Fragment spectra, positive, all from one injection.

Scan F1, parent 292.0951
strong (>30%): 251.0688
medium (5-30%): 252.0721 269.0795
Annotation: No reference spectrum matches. Ranked ion formulas (unconfirmed): C11H19NO6P+ 0.11. RT = 0.7 min

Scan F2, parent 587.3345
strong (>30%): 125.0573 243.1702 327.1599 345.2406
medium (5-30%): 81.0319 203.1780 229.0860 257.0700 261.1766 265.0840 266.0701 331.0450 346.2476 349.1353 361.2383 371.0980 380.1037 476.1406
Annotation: Likely formula C35H48O6 ([M+Na]+, ion C35H48NaO6+). A better scan would help confirm this. RT = 0.7 min.
Fragment ions: 81.0319: C3H6NaO+ | 125.0573: C5H10NaO2+ | 229.0860: C14H13O3+ | 265.0840: C15H14NaO3+ | 327.1599: C20H23O4+ | 361.2383: C22H33O4+

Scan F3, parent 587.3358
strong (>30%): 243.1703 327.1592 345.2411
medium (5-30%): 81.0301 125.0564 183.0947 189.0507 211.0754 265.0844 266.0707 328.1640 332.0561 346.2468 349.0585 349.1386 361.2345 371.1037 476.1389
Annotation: Likely formula C35H48O6 ([M+Na]+, ion C35H48NaO6+). RT = 0.7 min.
Fragment ions: 81.0301: C3H6NaO+ | 125.0564: C5H10NaO2+ | 211.0754: C14H11O2+ | 327.1592: C20H23O4+ | 361.2345: C20H34NaO4+

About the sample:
Instrument: maXis 4G
Sample metadata: method: maXis 4G LC-MS; run type: blank
Study: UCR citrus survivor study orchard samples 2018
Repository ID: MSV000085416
